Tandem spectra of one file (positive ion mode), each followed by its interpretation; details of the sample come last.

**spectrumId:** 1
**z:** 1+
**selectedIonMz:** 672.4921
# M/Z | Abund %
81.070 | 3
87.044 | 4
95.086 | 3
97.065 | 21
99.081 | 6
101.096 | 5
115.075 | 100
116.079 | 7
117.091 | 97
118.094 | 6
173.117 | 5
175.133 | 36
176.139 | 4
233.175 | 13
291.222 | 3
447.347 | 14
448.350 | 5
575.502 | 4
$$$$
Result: Ion C33H70NO12+, likely [M+NH4]+ of C33H66O12; structure open. Confidence 0.84. Retention 292 s.
Candidates for C33H66O12 [M+NH4]+, with the chance of each: CC(O)COC(C)COC(C)COC(C)COC(C)COC(C)COC(C)COC(C)COC(C)COC(C)COCC1CO1 (in silico), p=13%; not listed, p=87%
Fragment ions: m/z 87.044 C4H7O2+; m/z 97.065 C6H9O+; m/z 99.081 C6H11O+; m/z 101.096 C6H13O+; m/z 115.075 C6H11O2+; m/z 117.091 C6H13O2+; m/z 173.117 C9H17O3+; m/z 175.133 C9H19O3+; m/z 233.175 C12H25O4+

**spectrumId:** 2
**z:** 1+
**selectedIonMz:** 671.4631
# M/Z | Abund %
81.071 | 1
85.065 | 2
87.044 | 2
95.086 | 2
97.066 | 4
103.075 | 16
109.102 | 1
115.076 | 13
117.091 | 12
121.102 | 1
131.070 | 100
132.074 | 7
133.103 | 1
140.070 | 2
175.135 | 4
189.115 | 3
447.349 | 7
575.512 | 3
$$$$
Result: Low-mass fragments fit 131.070 C6H11O3+, 115.076 C6H11O2+. No formula scored well. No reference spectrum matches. Retention 286 s.

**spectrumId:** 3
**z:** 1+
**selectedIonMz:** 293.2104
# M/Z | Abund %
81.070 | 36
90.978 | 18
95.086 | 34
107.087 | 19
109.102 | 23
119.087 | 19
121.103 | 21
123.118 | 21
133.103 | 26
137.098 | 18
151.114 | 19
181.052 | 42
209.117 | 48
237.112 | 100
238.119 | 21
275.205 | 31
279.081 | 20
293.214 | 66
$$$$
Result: Low-mass fragments fit 95.086 C7H11+, 81.070 C6H9+. No formula scored well. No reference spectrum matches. Retention 277 s.

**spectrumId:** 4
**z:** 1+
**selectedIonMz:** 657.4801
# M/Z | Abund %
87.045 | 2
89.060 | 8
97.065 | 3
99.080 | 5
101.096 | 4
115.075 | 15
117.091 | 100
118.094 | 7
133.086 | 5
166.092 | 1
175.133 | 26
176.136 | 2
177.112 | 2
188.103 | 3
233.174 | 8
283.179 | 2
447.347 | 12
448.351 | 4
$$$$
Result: Likely PPG (11), CC(O)COC(C)COC(C)COC(C)COC(C)COC(C)COC(C)COC(C)COC(C)COC(C)COC(C)CO (C33H68O12, [M+H]+). Confidence 0.87. Retention 284 s.
Candidates for C33H68O12 [M+H]+, with the chance of each: PPG (11), CC(O)COC(C)COC(C)COC(C)COC(C)COC(C)COC(C)COC(C)COC(C)COC(C)COC(C)CO, p=87%; not listed, p=13%
Fragment ions: m/z 89.060 C4H9O2+ from *COC(C)CO; m/z 99.080 C6H11O+; m/z 115.075 C6H11O2+; m/z 117.091 C6H13O2+; m/z 133.086 C6H13O3+; m/z 175.133 C9H19O3+; m/z 233.174 C12H25O4+

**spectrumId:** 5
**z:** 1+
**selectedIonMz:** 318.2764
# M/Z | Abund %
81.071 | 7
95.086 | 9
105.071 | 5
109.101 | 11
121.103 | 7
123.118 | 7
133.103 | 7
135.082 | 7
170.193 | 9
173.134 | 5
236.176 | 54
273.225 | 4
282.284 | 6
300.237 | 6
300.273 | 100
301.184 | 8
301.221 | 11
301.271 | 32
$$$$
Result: Low-mass fragments fit 109.101 C8H13+, 105.071 C8H9+, 95.086 C7H11+, 81.071 C6H9+. No formula scored well. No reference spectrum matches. Retention 282 s.

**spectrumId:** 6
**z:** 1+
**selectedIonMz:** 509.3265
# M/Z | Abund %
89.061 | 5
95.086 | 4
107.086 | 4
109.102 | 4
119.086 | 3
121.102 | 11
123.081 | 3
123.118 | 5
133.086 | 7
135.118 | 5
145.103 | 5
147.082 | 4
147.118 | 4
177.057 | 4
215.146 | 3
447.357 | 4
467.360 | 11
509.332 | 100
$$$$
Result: Low-mass fragments fit 133.086 C6H13O3+, 123.118 C9H15+, 123.081 C8H11O+, 119.086 C9H11+, 109.102 C8H13+, 107.086 C8H11+, 95.086 C7H11+, 89.061 C4H9O2+. No formula scored well. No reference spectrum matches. Retention 277 s.

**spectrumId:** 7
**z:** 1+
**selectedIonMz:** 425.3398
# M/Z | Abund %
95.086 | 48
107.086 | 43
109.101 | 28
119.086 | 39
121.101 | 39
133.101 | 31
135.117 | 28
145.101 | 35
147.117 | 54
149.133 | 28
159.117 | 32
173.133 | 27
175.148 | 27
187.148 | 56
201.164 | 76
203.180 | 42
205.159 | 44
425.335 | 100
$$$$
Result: Ranked ion formulas (unconfirmed): C29H45O2+, score 0.70; C24H45N2O4+, score 0.15; C27H46NaO2+, score 0.11. Assuming C29H45O2+: main product ions: 205.159 C14H21O+, 203.180 C15H23+, 201.164 C15H21+, 187.148 C14H19+, 175.148 C13H19+, 173.133 C13H17+, 159.117 C12H15+, 149.133 C11H17+, 147.117 C11H15+, 145.101 C11H13+, 135.117 C10H15+, 133.101 C10H13+, 121.101 C9H13+, 119.086 C9H11+, 109.101 C8H13+, 107.086 C8H11+, 95.086 C7H11+. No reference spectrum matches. Retention 289 s.

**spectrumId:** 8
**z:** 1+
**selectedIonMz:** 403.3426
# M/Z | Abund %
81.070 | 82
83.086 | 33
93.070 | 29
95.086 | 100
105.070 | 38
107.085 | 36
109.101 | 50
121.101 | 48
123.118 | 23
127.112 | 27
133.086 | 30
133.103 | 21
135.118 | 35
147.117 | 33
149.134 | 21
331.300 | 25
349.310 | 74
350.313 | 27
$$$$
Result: Ion C23H47O5+, likely [M+H]+ of C23H46O5; structure open. Confidence 0.81. Retention 281 s.
Fragment ions: m/z 81.070 C6H9+; m/z 83.086 C6H11+; m/z 93.070 C7H9+; m/z 95.086 C7H11+; m/z 105.070 C8H9+; m/z 107.085 C8H11+; m/z 109.101 C8H13+; m/z 121.101 C9H13+; m/z 127.112 C8H15O+; m/z 147.117 C11H15+; m/z 331.300 C23H39O+; m/z 349.310 C23H41O2+

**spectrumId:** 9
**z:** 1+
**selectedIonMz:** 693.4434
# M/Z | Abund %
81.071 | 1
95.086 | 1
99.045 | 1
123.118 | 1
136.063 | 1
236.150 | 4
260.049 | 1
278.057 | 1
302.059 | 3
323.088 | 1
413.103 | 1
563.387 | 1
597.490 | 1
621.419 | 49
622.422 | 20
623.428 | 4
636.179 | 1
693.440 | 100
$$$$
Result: Ion C33H66NaO13+, likely [M+Na]+ of C33H66O13; structure open. This ion alone may not settle the call. Confidence 0.87. Retention 286 s.

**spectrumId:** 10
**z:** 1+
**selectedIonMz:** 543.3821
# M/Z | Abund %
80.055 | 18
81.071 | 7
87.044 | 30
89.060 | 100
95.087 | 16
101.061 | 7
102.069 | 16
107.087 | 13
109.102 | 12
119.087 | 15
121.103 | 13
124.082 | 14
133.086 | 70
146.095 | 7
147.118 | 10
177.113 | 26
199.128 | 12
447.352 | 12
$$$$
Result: Low-mass fragments fit 101.061 C5H9O2+, 89.060 C4H9O2+, 87.044 C4H7O2+, 81.071 C6H9+. No formula scored well. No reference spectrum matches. Retention 291 s.

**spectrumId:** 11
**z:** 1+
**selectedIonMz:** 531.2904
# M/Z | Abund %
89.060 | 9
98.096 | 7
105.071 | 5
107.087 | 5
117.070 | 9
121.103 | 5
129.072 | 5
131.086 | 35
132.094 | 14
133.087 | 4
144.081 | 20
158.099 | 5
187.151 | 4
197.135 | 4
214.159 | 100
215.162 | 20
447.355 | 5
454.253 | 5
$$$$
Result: Low-mass fragments fit 144.081 C10H10N+, 131.086 C10H11+, 117.070 C9H9+, 98.096 C6H12N+, 89.060 C4H9O2+. No formula scored well. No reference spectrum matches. Retention 282 s.

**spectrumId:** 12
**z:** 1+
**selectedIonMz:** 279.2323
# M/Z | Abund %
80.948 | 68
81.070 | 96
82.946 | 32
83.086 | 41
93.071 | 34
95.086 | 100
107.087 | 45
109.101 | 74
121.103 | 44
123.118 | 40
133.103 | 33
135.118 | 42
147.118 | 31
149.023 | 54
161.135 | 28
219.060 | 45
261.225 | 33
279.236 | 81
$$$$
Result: Composition C18H31O2+; not identified further. This scan alone may not settle the call. Retention 280 s.

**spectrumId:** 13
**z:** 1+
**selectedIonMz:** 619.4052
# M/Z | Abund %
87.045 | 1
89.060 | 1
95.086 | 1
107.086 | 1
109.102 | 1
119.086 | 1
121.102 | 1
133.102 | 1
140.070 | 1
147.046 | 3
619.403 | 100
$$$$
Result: Composition C30H60NaO11+; not identified further. This ion alone may not settle the call. Retention 276 s.

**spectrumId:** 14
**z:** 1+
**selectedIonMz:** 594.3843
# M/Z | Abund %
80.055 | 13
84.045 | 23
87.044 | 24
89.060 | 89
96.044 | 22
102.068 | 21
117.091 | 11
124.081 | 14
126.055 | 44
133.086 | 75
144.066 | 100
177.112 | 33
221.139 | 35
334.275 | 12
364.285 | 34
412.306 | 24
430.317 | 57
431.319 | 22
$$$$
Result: Ion C29H56NO11+, likely [M+H]+ of C29H55NO11; structure open. Confidence 0.74. Retention 291 s.
Fragment ions: m/z 84.045 C4H6NO+; m/z 87.044 C4H7O2+; m/z 89.060 C4H9O2+; m/z 96.044 C5H6NO+; m/z 117.091 C6H13O2+; m/z 126.055 C6H8NO2+; m/z 133.086 C6H13O3+; m/z 144.066 C6H10NO3+; m/z 177.112 C8H17O4+; m/z 221.139 C10H21O5+; m/z 412.306 C23H42NO5+; m/z 430.317 C23H44NO6+

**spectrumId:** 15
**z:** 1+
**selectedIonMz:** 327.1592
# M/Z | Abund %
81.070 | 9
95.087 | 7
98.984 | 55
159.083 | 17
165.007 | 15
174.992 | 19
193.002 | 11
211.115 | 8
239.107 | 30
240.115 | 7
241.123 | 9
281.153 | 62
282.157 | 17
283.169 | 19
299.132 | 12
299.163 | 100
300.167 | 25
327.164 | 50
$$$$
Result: Precursor loses CO to 299.163, CO2 to 283.169, CH2O2 to 281.153. Low-mass fragments fit 81.070 C6H9+. No formula scored well. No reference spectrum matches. Retention 282 s.

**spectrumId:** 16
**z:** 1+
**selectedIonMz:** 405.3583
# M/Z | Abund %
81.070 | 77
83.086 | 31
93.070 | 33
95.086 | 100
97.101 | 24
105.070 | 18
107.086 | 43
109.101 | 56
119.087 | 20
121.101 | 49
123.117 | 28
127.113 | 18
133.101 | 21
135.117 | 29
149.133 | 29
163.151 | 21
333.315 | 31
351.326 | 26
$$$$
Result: Precursor loses 3 H2O to 351.326. Ranked ion formulas (unconfirmed): C23H49O5+, score 0.72. If right, neutral C23H48O5, [M+H]+. Assuming C23H49O5+: main product ions: 351.326 C23H43O2+, 333.315 C23H41O+, 149.133 C11H17+, 135.117 C10H15+, 133.101 C10H13+, 123.117 C9H15+, 121.101 C9H13+, 109.101 C8H13+, 107.086 C8H11+, 105.070 C8H9+, 97.101 C7H13+, 95.086 C7H11+, 93.070 C7H9+, 83.086 C6H11+, 81.070 C6H9+. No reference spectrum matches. Retention 275 s.

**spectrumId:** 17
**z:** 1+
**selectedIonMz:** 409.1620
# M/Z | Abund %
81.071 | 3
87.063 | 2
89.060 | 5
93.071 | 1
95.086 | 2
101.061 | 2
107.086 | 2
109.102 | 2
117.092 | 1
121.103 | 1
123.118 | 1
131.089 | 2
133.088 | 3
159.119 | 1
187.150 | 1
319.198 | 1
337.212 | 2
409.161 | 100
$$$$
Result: Low-mass fragments fit 107.086 C8H11+, 101.061 C5H9O2+, 95.086 C7H11+, 93.071 C7H9+, 89.060 C4H9O2+, 81.071 C6H9+. No formula scored well. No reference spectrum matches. Retention 272 s.

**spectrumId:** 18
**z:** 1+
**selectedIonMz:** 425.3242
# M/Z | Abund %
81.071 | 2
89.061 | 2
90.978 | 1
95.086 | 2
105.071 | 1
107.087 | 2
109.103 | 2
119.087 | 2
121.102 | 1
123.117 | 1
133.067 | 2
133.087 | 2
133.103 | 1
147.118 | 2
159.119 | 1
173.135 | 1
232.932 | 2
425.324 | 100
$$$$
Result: Ion C23H46NaO5+, likely [M+Na]+ of C23H46O5; structure open. Retention 281 s.

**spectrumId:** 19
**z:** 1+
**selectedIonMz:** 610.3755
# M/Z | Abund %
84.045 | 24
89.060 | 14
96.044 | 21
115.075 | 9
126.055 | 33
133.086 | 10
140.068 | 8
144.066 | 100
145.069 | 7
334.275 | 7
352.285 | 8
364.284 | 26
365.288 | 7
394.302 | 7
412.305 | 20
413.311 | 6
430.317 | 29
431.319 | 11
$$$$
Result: Low-mass fragments fit 144.066 C6H10NO3+, 89.060 C4H9O2+, 84.045 C4H6NO+. No formula scored well. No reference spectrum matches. Retention 287 s.

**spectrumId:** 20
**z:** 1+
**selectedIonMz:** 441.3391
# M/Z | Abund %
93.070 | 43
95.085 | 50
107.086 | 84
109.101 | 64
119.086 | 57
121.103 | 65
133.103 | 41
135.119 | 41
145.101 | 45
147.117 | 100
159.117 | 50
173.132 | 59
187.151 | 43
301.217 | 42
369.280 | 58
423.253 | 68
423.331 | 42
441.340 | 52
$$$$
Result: Low-mass fragments fit 173.132 C13H17+, 159.117 C12H15+, 147.117 C11H15+, 145.101 C11H13+, 119.086 C9H11+, 109.101 C8H13+, 107.086 C8H11+, 95.085 C7H11+, 93.070 C7H9+. No formula scored well. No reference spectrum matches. Retention 276 s.

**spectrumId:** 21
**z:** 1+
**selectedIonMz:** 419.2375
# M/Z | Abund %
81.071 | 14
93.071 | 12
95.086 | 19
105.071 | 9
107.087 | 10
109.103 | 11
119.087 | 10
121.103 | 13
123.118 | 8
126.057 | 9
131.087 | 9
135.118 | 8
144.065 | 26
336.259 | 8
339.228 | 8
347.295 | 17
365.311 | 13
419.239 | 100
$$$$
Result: Low-mass fragments fit 144.065 C6H10NO3+, 95.086 C7H11+, 93.071 C7H9+, 81.071 C6H9+. No formula scored well. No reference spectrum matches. Retention 278 s.

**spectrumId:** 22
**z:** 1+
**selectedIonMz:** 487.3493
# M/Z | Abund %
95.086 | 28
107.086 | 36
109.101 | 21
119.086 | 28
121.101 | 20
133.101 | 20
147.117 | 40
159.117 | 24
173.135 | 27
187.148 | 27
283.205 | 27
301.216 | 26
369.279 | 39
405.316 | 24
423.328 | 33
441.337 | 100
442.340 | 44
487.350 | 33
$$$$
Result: Low-mass fragments fit 159.117 C12H15+, 147.117 C11H15+, 133.101 C10H13+, 121.101 C9H13+, 119.086 C9H11+, 109.101 C8H13+, 107.086 C8H11+, 95.086 C7H11+. No formula scored well. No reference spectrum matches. Retention 274 s.

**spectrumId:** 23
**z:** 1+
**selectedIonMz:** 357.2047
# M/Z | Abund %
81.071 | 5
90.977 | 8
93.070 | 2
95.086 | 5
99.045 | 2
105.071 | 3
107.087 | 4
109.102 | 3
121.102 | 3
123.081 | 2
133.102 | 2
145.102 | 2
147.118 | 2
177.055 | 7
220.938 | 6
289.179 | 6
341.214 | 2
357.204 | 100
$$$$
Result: Low-mass fragments fit 123.081 C8H11O+, 121.102 C9H13+, 109.102 C8H13+, 105.071 C8H9+, 99.045 C5H7O2+, 95.086 C7H11+, 93.070 C7H9+, 81.071 C6H9+. No formula scored well. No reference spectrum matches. Retention 283 s.

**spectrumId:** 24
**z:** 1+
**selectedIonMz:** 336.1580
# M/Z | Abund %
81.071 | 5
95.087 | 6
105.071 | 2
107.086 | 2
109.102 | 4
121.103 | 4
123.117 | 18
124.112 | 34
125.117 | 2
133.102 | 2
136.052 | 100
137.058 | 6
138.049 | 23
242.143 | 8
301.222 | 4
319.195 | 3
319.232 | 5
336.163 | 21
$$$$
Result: Low-mass fragments fit 124.112 C8H14N+, 123.117 C9H15+, 81.071 C6H9+. No formula scored well. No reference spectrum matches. Retention 281 s.

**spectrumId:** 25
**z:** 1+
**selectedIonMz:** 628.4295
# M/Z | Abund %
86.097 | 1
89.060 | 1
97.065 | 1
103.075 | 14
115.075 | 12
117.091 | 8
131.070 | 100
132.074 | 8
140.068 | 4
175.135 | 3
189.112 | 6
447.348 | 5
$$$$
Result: Ion C30H62NO12+, likely [M+NH4]+ of C30H58O12; structure open. Confidence 0.78. Retention 277 s.
Fragment ions: m/z 103.075 C5H11O2+; m/z 115.075 C6H11O2+; m/z 117.091 C6H13O2+; m/z 131.070 C6H11O3+; m/z 189.112 C9H17O4+; m/z 447.348 C28H47O4+

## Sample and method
Source: Zea mays
MS platform: Q-Exactive
Preparation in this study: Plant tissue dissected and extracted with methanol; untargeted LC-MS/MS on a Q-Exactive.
Extract: methanol
Treatment: untreated control
Material: corn plant tissue
Study: Corn-Bacillus Interaction V
